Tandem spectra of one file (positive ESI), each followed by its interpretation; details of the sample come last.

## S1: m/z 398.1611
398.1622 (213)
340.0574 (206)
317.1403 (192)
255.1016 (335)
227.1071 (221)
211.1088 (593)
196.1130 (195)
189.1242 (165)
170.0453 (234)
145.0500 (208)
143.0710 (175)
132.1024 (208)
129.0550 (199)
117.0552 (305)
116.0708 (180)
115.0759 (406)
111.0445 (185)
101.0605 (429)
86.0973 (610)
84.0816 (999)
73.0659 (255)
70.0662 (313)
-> Ion formula probably C22H24NO6+. A better scan would help confirm this. Eluted at 4.6 min.
Peak assignments: 70.0662 C4H8N+ | 73.0659 C4H9O+ | 84.0816 C5H10N+ | 86.0973 C5H12N+ | 101.0605 C5H9O2+ | 111.0445 C6H7O2+ | 115.0759 C6H11O2+ | 116.0708 C5H10NO2+ | 117.0552 C5H9O3+ | 129.0550 C6H9O3+ | 132.1024 C6H14NO2+ | 143.0710 C7H11O3+ | 145.0500 C6H9O4+ | 170.0453 C7H8NO4+ | 196.1130 C14H14N+ | 227.1071 C15H15O2+ | 255.1016 C16H15O3+ | 317.1403 C18H21O5+ (loss of C4H3NO) | 398.1622 C22H24NO6+ (precursor)

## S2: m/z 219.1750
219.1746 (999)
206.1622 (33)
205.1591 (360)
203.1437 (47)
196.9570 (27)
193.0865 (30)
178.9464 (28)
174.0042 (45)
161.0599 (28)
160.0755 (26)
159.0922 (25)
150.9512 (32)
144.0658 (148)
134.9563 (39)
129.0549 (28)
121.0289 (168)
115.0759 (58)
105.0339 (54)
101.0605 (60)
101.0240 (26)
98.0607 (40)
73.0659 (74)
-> Ion formula probably C15H23O+. A better scan would help confirm this. Eluted at 4.6 min.

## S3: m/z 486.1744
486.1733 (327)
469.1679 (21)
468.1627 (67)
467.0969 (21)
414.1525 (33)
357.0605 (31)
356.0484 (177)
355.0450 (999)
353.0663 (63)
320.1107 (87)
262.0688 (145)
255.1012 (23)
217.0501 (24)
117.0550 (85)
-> Ranked ion formulas (unconfirmed): C18H33NO12P+ (84% of fragment height); C23H29NNaO9+ (84% of fragment height). If right, neutral C18H32NO12P, [M+H]+. Assuming C18H33NO12P+: fragments: 468.1627 C18H31NO11P+, 355.0450 C11H16O11P+, 320.1107 C9H23NO9P+, 262.0688 C6H17NO8P+, 117.0550 C5H9O3+. Eluted at 4.6 min.

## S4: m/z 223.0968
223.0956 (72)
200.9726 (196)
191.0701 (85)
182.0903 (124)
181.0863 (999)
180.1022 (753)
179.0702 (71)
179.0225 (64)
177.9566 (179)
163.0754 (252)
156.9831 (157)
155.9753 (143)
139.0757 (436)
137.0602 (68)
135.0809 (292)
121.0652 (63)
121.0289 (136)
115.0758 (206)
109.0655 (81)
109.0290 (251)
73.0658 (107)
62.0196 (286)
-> C12H15O4+; most likely C12H14O4 as [M+H]+. No structure assigned. Eluted at 4.6 min.
Peak assignments: 73.0658 C4H9O+ | 109.0290 C6H5O2+ | 109.0655 C7H9O+ | 115.0758 C6H11O2+ | 121.0289 C7H5O2+ | 121.0652 C8H9O+ | 135.0809 C9H11O+ (loss of C3H4O3) | 137.0602 C8H9O2+ (loss of C4H6O2) | 139.0757 C8H11O2+ (loss of C4H4O2) | 163.0754 C10H11O2+ (loss of C2H4O2) | 179.0702 C10H11O3+ (loss of C2H4O) | 181.0863 C10H13O3+ (loss of C2H2O) | 191.0701 C11H11O3+ (loss of CH4O) | 223.0956 C12H15O4+ (precursor)

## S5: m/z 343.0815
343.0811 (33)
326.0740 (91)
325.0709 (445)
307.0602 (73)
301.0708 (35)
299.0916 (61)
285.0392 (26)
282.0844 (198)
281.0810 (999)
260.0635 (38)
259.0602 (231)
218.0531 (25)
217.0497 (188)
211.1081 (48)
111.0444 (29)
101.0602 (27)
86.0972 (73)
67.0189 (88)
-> C18H15O7+; most likely C18H14O7 as [M+H]+. No structure assigned. Eluted at 4.6 min.
Peak assignments: 67.0189 C4H3O+ | 217.0497 C12H9O4+ | 259.0602 C14H11O5+ (loss of C4H4O2) | 281.0810 C17H13O4+ (loss of CH2O3) | 299.0916 C17H15O5+ (loss of CO2) | 307.0602 C18H11O5+ (loss of 2 H2O) | 325.0709 C18H13O6+ (loss of H2O) | 343.0811 C18H15O7+ (precursor)

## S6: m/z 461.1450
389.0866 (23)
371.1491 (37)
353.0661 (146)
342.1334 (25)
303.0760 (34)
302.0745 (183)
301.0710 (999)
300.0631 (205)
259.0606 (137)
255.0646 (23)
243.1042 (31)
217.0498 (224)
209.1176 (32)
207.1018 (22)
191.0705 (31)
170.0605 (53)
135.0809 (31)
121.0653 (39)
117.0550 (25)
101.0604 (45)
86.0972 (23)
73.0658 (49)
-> Ranked ion formulas (unconfirmed): C24H21N4O6+ (97% of fragment height). Eluted at 4.6 min.

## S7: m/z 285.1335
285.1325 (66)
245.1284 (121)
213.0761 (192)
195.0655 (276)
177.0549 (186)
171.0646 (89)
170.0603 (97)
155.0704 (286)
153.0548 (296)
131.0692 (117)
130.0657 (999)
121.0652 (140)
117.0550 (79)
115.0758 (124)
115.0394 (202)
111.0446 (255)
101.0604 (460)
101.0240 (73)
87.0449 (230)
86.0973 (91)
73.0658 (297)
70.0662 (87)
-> By mass alone: 130.0657 C9H8N+, 121.0652 C8H9O+, 117.0550 C5H9O3+, 115.0758 C6H11O2+, 115.0394 C5H7O3+, 111.0446 C6H7O2+, 101.0604 C5H9O2+, 101.0240 C4H5O3+, 87.0449 C4H7O2+, 86.0973 C5H12N+, 73.0658 C4H9O+. Eluted at 4.7 min.

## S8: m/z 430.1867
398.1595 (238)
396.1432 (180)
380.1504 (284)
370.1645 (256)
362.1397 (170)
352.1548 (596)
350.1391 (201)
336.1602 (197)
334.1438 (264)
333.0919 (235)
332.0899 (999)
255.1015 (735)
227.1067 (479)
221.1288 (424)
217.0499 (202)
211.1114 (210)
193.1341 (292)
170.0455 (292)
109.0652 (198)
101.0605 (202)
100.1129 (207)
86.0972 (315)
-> Probably not a sample metabolite as such: calcium adduct ion, CaC17H32N3O7+. Eluted at 4.7 min.

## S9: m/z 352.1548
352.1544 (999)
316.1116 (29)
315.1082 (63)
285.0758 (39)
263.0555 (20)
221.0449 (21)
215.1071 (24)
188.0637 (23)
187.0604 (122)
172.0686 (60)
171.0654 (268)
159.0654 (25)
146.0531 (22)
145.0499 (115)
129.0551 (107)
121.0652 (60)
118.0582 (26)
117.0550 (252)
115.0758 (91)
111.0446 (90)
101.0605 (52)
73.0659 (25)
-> By mass alone: 129.0551 C6H9O3+, 121.0652 C8H9O+, 117.0550 C5H9O3+, 115.0758 C6H11O2+, 111.0446 C6H7O2+, 101.0605 C5H9O2+. Eluted at 4.7 min.

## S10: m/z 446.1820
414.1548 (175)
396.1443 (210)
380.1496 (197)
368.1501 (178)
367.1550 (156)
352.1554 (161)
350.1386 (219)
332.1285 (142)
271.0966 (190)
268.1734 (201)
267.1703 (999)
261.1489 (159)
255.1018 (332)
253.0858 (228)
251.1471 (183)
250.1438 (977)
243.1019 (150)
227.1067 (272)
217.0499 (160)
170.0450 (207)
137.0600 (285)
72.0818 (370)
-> By mass alone: 72.0818 C4H10N+. Eluted at 4.7 min.

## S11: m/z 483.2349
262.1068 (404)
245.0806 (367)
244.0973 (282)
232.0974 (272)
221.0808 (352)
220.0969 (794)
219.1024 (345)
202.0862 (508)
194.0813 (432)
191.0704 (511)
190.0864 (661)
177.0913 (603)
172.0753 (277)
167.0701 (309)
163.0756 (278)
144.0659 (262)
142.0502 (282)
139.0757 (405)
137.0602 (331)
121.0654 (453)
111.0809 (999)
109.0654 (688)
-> By mass alone: 144.0659 C6H10NO3+, 142.0502 C6H8NO3+, 121.0654 C8H9O+, 111.0809 C7H11O+, 109.0654 C7H9O+. Eluted at 4.7 min.

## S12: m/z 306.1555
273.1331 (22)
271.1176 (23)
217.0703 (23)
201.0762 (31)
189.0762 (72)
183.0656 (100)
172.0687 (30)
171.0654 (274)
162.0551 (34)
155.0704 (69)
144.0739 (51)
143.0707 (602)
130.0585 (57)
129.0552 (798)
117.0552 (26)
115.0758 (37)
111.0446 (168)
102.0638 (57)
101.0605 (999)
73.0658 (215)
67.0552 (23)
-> Ion formula probably C13H24NO7+. Eluted at 4.7 min.
Peak assignments: 73.0658 C4H9O+ | 101.0605 C5H9O2+ | 111.0446 C6H7O2+ | 129.0552 C6H9O3+ | 143.0707 C7H11O3+ | 155.0704 C8H11O3+ | 171.0654 C8H11O4+ | 189.0762 C8H13O5+

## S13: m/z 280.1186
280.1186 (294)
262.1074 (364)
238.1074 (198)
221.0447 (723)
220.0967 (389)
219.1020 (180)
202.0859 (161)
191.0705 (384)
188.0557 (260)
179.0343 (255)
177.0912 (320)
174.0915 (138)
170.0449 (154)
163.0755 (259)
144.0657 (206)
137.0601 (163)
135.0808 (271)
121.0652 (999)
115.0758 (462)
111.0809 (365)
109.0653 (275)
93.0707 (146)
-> Ion formula probably C14H18NO5+. A better scan would help confirm this. Eluted at 4.7 min.
Peak assignments: 93.0707 C7H9+ | 109.0653 C7H9O+ | 111.0809 C7H11O+ | 115.0758 C6H11O2+ | 121.0652 C8H9O+ | 135.0808 C9H11O+ | 137.0601 C8H9O2+ | 144.0657 C6H10NO3+ | 163.0755 C10H11O2+ | 170.0449 C7H8NO4+ | 174.0915 C11H12NO+ | 177.0912 C11H13O2+ | 179.0343 C9H7O4+ | 188.0557 C7H10NO5+ (loss of C7H8) | 191.0705 C11H11O3+ (loss of C3H7NO2) | 219.1020 C13H15O3+ (loss of CH3NO2) | 220.0967 C12H14NO3+ (loss of C2H4O2) | 221.0447 C11H9O5+ (loss of C3H9N) | 238.1074 C12H16NO4+ (loss of C2H2O) | 262.1074 C14H16NO4+ (loss of H2O) | 280.1186 C14H18NO5+ (precursor)

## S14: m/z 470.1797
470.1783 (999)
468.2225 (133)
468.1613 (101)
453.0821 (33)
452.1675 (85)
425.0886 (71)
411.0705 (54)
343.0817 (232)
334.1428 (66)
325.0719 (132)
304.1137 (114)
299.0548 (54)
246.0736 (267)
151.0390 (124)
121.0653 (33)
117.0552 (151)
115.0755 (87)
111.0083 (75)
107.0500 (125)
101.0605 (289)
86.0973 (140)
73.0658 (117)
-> C23H29NNaO8+; most likely C23H29NO8 as [M+Na]+. No structure assigned. Another ion of the same compound would help confirm this. Eluted at 4.7 min.
Peak assignments: 73.0658 C4H9O+ | 86.0973 C5H12N+ | 101.0605 C5H9O2+ | 107.0500 C7H7O+ | 111.0083 C5H3O3+ | 115.0755 C6H11O2+ | 117.0552 C5H9O3+ | 121.0653 C8H9O+ | 151.0390 C8H7O3+ | 246.0736 C11H13NNaO4+ | 334.1428 C19H21NNaO3+ | 470.1783 C23H29NNaO8+ (precursor)

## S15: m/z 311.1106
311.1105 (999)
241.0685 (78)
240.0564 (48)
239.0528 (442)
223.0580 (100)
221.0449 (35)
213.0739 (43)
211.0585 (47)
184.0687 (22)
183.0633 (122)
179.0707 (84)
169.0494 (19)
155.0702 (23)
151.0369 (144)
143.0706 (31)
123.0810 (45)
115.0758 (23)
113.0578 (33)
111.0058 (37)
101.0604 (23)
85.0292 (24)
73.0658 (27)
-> By mass alone: 123.0810 C8H11O+, 115.0758 C6H11O2+, 101.0604 C5H9O2+, 85.0292 C4H5O2+, 73.0658 C4H9O+. Eluted at 4.7 min.

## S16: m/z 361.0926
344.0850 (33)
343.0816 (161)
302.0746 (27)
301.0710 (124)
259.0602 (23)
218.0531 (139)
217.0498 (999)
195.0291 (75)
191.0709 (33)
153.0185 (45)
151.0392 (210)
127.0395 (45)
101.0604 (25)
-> Ion formula probably C18H17O8+. Eluted at 4.7 min.
Peak assignments: 127.0395 C6H7O3+ | 151.0392 C8H7O3+ | 153.0185 C7H5O4+ | 195.0291 C9H7O5+ | 217.0498 C12H9O4+ | 301.0710 C16H13O6+ (loss of C2H4O2) | 343.0816 C18H15O7+ (loss of H2O)

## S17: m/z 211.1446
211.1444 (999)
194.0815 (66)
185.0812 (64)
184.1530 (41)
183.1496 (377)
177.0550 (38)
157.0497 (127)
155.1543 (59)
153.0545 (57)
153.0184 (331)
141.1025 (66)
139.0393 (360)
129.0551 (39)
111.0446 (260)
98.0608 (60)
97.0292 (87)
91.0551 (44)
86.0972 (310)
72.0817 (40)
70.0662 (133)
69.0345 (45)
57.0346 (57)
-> Ion formula probably C11H19N2O2+. Likely class: Carboxylic acids and derivatives. Eluted at 4.7 min.
Peak assignments: 57.0346 C3H5O+ | 69.0345 C4H5O+ | 70.0662 C4H8N+ | 72.0817 C4H10N+ | 86.0972 C5H12N+ | 91.0551 C7H7+ | 97.0292 C5H5O2+ | 98.0608 C5H8NO+ | 111.0446 C6H7O2+ | 141.1025 C7H13N2O+ (loss of C4H6O) | 155.1543 C9H19N2+ (loss of C2O2) | 183.1496 C10H19N2O+ (loss of CO) | 211.1444 C11H19N2O2+ (precursor)

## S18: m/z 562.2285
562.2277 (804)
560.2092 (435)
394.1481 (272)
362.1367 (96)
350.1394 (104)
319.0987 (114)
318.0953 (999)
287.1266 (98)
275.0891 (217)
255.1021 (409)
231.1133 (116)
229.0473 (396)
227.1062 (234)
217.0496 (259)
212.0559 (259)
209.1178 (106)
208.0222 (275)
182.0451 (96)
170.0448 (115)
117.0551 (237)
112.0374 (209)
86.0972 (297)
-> By mass alone: 117.0551 C5H9O3+, 86.0972 C5H12N+. Eluted at 4.7 min.

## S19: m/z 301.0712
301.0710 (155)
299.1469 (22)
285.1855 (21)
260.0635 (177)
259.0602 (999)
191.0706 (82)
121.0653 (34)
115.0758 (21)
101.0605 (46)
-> Ion formula probably C16H13O6+. Eluted at 4.7 min.
Peak assignments: 259.0602 C14H11O5+ (loss of C2H2O) | 301.0710 C16H13O6+ (precursor)

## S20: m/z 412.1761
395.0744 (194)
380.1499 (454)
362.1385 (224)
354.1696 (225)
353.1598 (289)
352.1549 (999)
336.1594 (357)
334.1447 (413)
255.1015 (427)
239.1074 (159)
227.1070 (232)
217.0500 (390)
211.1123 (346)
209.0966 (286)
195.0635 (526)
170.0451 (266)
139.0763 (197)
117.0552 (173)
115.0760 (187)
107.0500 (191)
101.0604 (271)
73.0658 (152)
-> Probably not a sample metabolite as such: calcium adduct ion, CaC16H35NO6Cl+. Eluted at 4.8 min.

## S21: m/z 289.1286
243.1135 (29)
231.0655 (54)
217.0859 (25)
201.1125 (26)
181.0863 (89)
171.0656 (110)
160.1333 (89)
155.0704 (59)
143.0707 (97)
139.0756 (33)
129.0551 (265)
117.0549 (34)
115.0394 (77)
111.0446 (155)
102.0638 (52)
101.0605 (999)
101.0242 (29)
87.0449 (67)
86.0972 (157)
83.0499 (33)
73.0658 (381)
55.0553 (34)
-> By mass alone: 143.0707 C7H11O3+, 129.0551 C6H9O3+, 115.0394 C5H7O3+, 111.0446 C6H7O2+, 101.0605 C5H9O2+, 87.0449 C4H7O2+, 86.0972 C5H12N+, 73.0658 C4H9O+. Eluted at 4.8 min.

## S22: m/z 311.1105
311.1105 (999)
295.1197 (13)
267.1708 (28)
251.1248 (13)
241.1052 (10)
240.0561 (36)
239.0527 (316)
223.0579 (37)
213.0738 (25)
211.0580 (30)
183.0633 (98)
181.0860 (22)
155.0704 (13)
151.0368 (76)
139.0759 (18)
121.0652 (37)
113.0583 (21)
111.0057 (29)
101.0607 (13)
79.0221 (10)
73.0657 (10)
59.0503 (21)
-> By mass alone: 121.0652 C8H9O+. Ranked ion formulas (unconfirmed): C13H20NaO7+ (77% of fragment height). Eluted at 4.9 min.

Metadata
Sample origin: Fusarium fujikuroi
MS platform: Q Exactive
Material: culture extract
Treatment: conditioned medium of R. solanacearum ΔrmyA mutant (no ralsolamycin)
Medium: low-nitrogen ICI medium (6 mM NH4NO3)
Title: Fusarium
Accession: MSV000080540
